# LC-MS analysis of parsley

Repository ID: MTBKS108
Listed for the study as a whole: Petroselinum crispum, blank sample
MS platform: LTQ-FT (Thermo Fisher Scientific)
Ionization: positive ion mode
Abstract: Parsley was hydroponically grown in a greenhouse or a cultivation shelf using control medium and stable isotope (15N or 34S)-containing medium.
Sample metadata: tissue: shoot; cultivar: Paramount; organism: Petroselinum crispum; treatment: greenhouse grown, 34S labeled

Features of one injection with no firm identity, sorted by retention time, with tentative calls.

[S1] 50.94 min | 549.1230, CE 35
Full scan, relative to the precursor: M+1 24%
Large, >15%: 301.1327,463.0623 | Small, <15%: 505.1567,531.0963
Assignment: Ion formula C25H25O14+; adduct and structure open. This scan alone may not settle the call. Much of the strong signal is not assigned to this ion.

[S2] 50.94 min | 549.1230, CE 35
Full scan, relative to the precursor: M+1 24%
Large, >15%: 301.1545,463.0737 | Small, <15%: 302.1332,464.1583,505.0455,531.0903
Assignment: Ion formula C25H25O14+; adduct and structure open. This scan alone may not settle the call. Much of the strong signal is not assigned to this ion.

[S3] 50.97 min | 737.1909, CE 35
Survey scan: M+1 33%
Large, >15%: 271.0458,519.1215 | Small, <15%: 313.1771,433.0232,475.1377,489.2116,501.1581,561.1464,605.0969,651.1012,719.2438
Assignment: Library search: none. Ranked ion formulas (unconfirmed): C33H37O19+ (score 0.74, explains 87%); C31H38NaO19+ (score 0.18, explains 90%). The first would be C33H36O19 as [M+H]+. Assuming C33H37O19+: assigned ions: 605.0969 C23H25O19+, 519.1215 C17H27O18+, 489.2116 C26H33O9+, 433.0232 C15H13O15+, 271.0458 C11H11O8+.

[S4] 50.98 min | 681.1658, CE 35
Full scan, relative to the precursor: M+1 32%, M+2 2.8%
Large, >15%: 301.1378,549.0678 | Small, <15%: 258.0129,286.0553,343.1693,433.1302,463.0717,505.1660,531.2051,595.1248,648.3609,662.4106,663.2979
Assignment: Ion formula C30H33O18+; adduct and structure open. This scan alone may not settle the call. Much of the strong signal is not assigned to this ion.

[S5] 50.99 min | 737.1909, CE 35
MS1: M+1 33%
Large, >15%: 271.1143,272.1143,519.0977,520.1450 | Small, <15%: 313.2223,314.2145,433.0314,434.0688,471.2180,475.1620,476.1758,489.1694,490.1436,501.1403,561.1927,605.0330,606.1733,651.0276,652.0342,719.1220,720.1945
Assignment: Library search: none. Ranked ion formulas (unconfirmed): C27H38N4O18P+ (score 0.08, explains 85%).

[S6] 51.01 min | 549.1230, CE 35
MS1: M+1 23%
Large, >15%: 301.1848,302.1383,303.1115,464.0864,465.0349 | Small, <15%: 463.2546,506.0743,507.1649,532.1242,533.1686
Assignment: Ion formula C25H25O14+; adduct and structure open. This scan alone may not settle the call. Much of the strong signal is not assigned to this ion.

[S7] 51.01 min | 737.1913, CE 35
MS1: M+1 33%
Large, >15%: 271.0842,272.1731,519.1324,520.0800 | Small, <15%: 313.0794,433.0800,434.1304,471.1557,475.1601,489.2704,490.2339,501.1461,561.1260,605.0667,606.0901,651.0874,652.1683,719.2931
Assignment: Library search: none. Ranked ion formulas (unconfirmed): C27H38N4O18P+ (score 0.09, explains 94%).

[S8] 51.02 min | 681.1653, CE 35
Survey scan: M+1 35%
Large, >15%: 301.0923 [C13H17O8+],549.1226 [C25H25O14+ loss of C5H8O4] | Small, <15%: 258.0315,286.1790,343.1544,433.1451,463.1545,505.1315,531.1403,595.0750,648.2201,662.2181,663.1563
Assignment: Best ion formula, uncertain: C30H33O18+. This scan alone may not settle the call. Confidence 0.89.

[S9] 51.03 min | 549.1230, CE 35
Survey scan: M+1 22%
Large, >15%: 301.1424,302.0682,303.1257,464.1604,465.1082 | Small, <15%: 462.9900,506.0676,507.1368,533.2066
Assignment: Ion formula C25H25O14+; adduct and structure open. This scan alone may not settle the call.

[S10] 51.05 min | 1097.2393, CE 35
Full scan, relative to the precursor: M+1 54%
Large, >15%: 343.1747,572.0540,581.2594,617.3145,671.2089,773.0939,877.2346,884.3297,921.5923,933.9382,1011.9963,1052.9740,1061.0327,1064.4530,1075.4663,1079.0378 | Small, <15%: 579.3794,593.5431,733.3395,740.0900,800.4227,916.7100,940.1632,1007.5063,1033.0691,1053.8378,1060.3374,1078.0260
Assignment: Best ion formula, uncertain: C50H49O28+. This ion alone may not settle the call. Much of the strong signal is not assigned to this ion.

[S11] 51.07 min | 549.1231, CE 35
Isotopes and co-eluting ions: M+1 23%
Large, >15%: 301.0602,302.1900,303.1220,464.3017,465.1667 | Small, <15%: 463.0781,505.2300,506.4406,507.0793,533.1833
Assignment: Ion formula C25H25O14+; adduct and structure open. This scan alone may not settle the call. Much of the strong signal is not assigned to this ion.

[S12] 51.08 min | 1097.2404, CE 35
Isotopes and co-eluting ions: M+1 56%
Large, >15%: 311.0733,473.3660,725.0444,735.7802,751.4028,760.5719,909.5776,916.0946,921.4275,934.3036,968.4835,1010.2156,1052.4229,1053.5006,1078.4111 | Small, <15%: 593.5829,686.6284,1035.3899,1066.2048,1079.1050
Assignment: Best ion formula, uncertain: C50H49O28+. This ion alone may not settle the call. Much of the strong signal is not assigned to this ion.

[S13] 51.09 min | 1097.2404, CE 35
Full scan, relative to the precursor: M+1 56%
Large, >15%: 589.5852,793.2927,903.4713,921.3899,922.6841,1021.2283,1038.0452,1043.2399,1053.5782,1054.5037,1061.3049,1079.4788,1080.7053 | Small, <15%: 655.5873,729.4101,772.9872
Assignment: Best ion formula, uncertain: C50H49O28+. This ion alone may not settle the call. Much of the strong signal is not assigned to this ion.

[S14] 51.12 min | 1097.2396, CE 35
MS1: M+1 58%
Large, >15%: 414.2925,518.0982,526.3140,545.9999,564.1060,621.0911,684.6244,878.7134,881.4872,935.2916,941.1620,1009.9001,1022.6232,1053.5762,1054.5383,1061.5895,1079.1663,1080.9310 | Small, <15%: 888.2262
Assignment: Best ion formula, uncertain: C50H49O28+. This ion alone may not settle the call. Much of the strong signal is not assigned to this ion.

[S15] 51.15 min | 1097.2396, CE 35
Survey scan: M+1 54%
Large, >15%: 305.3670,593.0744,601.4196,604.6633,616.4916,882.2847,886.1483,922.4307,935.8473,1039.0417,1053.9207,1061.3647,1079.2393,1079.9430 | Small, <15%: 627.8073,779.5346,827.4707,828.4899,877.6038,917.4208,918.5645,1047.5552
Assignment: Best ion formula, uncertain: C50H49O28+. This ion alone may not settle the call. Much of the strong signal is not assigned to this ion.

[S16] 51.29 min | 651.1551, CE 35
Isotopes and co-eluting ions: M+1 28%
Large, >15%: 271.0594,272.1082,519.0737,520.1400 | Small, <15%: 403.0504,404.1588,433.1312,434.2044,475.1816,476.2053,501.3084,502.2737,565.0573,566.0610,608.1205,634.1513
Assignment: Ion formula C29H31O17+; adduct and structure open. This scan alone may not settle the call.

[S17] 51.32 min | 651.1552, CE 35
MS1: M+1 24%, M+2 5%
Large, >15%: 271.1341 [C17H19O3+],519.1047 | Small, <15%: 403.2653,433.1016,475.2449,501.1815,565.0467 [C23H17O17+ loss of C6H14],632.2955,633.2674
Assignment: Ion formula C29H31O17+; adduct and structure open. This scan alone may not settle the call. Confidence 0.98.

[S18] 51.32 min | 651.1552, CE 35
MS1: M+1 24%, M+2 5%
Large, >15%: 271.0502,272.0480,519.0945 [C27H19O11+ loss of C2H12O6],520.0988 [C27H20O11+•] | Small, <15%: 403.1750,404.1761,433.0615,434.1290,475.0767,476.2114,484.0217,501.3295,565.1505,566.1244,633.2542,634.2372
Assignment: Likely formula C29H30O17 ([M+H]+, ion C29H31O17+). This scan alone may not settle the call. Confidence 0.77.

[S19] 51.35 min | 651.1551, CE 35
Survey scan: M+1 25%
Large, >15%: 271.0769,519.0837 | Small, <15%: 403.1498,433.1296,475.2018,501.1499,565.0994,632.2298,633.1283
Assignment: Ion formula C29H31O17+; adduct and structure open. This scan alone may not settle the call.
